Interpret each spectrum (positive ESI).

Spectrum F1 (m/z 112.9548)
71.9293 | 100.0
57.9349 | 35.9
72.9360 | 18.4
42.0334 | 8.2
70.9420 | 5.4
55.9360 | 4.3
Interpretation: Reads as inorganic or metal-containing ion. Estimated probability 0.80.

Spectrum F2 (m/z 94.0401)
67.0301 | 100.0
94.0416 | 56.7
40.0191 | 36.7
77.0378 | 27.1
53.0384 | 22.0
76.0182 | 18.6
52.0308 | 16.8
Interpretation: Neutral losses: HCN to 67.0301. Low-mass fragments fit 53.0384 C4H5+.

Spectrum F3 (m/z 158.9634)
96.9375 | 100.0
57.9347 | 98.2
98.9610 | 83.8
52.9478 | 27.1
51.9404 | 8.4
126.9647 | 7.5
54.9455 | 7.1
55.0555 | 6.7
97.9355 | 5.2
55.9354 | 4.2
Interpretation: Reads as inorganic or metal-containing ion. Estimated probability 0.80.

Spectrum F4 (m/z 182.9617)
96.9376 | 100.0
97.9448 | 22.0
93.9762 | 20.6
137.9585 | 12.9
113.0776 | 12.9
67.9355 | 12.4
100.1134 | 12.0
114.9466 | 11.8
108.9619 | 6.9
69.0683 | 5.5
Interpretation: Reads as inorganic or metal-containing ion. Estimated probability 0.80.

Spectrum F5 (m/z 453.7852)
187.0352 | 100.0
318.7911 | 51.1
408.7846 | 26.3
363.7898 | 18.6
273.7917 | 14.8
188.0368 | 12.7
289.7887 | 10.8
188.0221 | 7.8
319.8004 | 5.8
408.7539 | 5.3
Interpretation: Reads as inorganic or metal-containing ion. Estimated probability 0.80.

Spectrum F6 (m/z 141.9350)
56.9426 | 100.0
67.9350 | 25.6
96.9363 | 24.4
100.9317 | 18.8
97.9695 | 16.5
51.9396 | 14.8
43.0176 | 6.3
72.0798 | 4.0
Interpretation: Reads as inorganic or metal-containing ion. Estimated probability 0.80.

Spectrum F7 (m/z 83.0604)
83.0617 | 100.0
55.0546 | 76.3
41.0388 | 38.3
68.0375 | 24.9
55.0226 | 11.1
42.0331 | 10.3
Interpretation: Ion C4H7N2+, likely [M+H]+ of C4H6N2; structure open.

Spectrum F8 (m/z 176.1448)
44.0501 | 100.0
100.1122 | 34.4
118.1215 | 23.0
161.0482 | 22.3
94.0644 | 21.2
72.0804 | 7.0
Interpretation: Low-mass fragments fit 72.0804 C4H10N+.

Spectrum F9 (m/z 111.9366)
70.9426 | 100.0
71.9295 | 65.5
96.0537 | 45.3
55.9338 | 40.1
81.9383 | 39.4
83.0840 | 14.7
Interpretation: Reads as inorganic or metal-containing ion. Estimated probability 0.80.

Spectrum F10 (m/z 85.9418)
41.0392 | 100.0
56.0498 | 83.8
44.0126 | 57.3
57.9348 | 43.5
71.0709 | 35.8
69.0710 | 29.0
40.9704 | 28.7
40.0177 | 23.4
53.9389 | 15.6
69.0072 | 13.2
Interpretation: Not annotated.

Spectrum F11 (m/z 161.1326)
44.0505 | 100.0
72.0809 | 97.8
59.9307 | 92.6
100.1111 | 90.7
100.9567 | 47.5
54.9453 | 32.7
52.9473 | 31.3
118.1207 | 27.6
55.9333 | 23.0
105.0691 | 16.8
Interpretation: Neutral losses: C4H8 to 105.0691.

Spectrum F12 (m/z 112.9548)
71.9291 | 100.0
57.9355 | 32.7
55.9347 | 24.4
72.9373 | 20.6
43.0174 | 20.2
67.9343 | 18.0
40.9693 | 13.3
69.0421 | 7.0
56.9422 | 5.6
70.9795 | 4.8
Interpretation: Reads as inorganic or metal-containing ion. Estimated probability 0.80.

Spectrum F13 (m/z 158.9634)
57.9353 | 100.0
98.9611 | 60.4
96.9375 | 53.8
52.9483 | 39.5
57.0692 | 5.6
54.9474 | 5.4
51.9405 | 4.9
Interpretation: Reads as inorganic or metal-containing ion. Estimated probability 0.80.

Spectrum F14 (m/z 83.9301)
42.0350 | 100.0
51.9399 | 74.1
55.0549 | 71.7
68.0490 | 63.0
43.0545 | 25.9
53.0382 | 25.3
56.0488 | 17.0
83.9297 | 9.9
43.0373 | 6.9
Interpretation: Unassigned.

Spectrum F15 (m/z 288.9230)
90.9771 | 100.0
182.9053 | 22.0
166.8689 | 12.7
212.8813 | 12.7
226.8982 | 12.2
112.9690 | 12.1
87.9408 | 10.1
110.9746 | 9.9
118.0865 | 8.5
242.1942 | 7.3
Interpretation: Reads as inorganic or metal-containing ion. Estimated probability 0.65.

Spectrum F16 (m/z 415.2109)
119.0852 | 100.0 (C9H11+)
64.9780 | 28.7
135.0788 | 18.8
83.0483 | 11.8 (C5H7O+)
90.9751 | 9.9
69.0338 | 9.8 (C4H5O+)
120.0877 | 9.2
116.0512 | 8.9
367.7959 | 6.4
43.0172 | 6.2 (C2H3O+)
Interpretation: Ion C24H31O6+, likely [M+H]+ of C24H30O6; structure open. Estimated probability 0.70.

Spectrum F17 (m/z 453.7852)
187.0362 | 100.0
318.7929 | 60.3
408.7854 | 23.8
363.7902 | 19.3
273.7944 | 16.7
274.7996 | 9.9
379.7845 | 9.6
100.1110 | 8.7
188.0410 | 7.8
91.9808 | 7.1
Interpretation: Reads as inorganic or metal-containing ion. Estimated probability 0.80.

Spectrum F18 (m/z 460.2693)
46.0658 | 100.0 (C2H8N+)
205.0312 | 11.9
119.0841 | 11.6
241.9302 | 10.4
340.1940 | 9.4
76.9989 | 6.6
136.0799 | 6.5
74.0957 | 6.4 (C4H12N+)
427.8185 | 5.8
353.8173 | 5.8
Interpretation: Best ion formula, uncertain: C26H38NO6+. Estimated probability 0.69.
Candidates for C26H34O6 [M+NH4]+, with the chance of each: Cinobufagin, CC(=O)OC1C(c2ccc(=O)oc2)C2(C)CCC3C(CCC4CC(O)CCC43C)C23OC13: 19%; something else: 81%

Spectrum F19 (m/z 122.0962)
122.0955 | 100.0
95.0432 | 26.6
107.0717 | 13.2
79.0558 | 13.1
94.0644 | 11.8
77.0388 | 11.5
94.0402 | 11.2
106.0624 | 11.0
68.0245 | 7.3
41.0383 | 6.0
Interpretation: Ion C8H12N+, likely [M+H]+ of C8H11N; structure open.

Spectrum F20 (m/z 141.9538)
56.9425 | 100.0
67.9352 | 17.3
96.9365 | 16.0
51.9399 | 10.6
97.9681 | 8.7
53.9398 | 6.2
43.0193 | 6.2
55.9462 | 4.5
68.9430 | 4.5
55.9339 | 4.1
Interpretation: Reads as inorganic or metal-containing ion. Estimated probability 0.80.

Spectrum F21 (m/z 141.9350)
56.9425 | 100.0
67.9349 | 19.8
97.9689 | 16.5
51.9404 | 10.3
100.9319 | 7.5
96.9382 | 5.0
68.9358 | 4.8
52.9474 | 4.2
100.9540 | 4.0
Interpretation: Reads as inorganic or metal-containing ion. Estimated probability 0.80.

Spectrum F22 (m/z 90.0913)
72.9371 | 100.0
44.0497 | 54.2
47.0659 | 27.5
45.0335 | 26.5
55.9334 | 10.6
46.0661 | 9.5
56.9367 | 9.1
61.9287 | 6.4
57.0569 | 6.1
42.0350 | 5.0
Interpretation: Best ion formula, uncertain: C4H12NO+. The call may need more than this one scan. Much of the strong signal is not assigned to this ion.

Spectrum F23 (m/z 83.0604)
55.0548 | 100.0
41.0393 | 88.0 (C3H5+)
83.0602 | 58.3 (C4H7N2+ precursor)
42.0342 | 41.5 (C2H4N+)
56.0494 | 26.8 (C3H6N+)
79.0521 | 17.2
62.9629 | 12.2
43.0535 | 8.8 (C3H7+)
54.9484 | 8.7
53.9392 | 8.4
Interpretation: The ion is C4H7N2+. Estimated probability 1.00.

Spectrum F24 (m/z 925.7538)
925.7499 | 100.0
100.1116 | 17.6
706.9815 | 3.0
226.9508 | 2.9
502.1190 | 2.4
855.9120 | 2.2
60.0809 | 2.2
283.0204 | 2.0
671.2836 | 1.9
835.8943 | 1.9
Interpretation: Low-mass fragments fit 100.1116 C6H14N+, 60.0809 C3H10N+.

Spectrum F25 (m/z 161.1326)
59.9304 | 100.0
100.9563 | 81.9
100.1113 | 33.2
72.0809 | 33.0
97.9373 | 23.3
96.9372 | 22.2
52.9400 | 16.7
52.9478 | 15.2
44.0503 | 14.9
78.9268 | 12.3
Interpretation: Best ion formula, uncertain: C12H17+. The call may need more than this one scan. Much of the strong signal is not assigned to this ion.

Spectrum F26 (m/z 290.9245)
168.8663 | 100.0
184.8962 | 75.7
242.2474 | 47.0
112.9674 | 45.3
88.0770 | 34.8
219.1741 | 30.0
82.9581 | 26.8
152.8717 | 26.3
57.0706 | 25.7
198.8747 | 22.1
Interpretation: Unknown.

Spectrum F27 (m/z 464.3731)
46.0657 | 100.0 (C2H8N+)
362.2308 | 10.4
57.0713 | 10.3
413.8430 | 9.4
75.0449 | 7.0 (C3H7O2+)
337.8218 | 7.0
214.9004 | 6.0
329.2366 | 5.8
319.9269 | 5.8
355.7929 | 4.8
Interpretation: Best ion formula, uncertain: C28H50NO4+. Estimated probability 0.87.

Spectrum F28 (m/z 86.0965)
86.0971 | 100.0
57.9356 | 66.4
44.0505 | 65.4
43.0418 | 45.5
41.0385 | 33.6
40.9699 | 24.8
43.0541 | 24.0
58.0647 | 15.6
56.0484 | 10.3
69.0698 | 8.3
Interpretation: Ion C5H12N+, likely [M+H]+ of C5H11N; structure open.

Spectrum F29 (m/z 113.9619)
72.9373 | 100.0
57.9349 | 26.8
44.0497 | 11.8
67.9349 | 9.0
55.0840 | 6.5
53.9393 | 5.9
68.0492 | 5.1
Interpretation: Reads as inorganic or metal-containing ion. Estimated probability 0.80.

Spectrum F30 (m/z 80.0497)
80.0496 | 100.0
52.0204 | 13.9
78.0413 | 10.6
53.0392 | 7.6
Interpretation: Best ion formula, uncertain: C5H6N+. The call may need more than this one scan.

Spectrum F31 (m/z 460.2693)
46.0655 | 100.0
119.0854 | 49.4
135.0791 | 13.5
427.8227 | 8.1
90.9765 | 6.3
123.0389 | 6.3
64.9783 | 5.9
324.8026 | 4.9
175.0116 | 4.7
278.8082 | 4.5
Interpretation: Low-mass fragments fit 119.0854 C9H11+, 46.0655 C2H8N+.

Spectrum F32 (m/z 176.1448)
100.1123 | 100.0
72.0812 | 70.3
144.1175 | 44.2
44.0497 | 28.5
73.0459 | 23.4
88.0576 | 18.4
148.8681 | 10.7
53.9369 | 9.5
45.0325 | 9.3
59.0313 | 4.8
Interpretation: Neutral losses: CH4O to 144.1175. Low-mass fragments fit 44.0497 C2H6N+.

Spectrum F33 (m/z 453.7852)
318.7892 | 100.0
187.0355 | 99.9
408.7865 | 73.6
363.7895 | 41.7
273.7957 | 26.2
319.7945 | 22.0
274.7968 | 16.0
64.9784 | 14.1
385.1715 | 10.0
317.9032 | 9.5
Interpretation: Reads as inorganic or metal-containing ion. Estimated probability 0.80.

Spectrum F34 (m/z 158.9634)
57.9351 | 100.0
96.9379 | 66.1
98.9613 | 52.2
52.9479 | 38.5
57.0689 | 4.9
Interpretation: Reads as inorganic or metal-containing ion. Estimated probability 0.80.

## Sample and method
Organism or sample type: Homo sapiens
Instrument: 6545 Q-TOF LC/MS
Title: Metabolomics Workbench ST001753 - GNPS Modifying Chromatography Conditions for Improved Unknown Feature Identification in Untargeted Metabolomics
